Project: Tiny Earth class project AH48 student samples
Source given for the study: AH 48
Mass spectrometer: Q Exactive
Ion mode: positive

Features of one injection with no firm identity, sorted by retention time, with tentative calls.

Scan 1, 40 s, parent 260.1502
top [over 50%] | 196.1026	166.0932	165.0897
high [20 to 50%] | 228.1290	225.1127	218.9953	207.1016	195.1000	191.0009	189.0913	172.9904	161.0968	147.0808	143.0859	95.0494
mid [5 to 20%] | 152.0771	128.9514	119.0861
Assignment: Best ion formula, uncertain: C12H22NO5+. Some main peaks are unassigned, so the spectrum may be mixed.

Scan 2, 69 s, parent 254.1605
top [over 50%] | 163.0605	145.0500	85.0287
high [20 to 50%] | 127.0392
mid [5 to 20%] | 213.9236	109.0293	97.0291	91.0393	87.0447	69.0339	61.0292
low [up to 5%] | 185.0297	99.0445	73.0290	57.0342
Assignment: C10H24NO6+; most likely C10H20O6 as [M+NH4]+. No structure assigned. Some main peaks are unassigned, so the spectrum may be mixed.

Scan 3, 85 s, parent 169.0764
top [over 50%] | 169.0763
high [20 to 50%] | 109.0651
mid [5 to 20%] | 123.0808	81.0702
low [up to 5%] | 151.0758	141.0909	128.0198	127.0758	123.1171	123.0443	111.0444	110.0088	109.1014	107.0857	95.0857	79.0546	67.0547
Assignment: Low-mass fragments fit 107.0857 C8H11+, 95.0857 C7H11+, 81.0702 C6H9+, 79.0546 C6H7+.
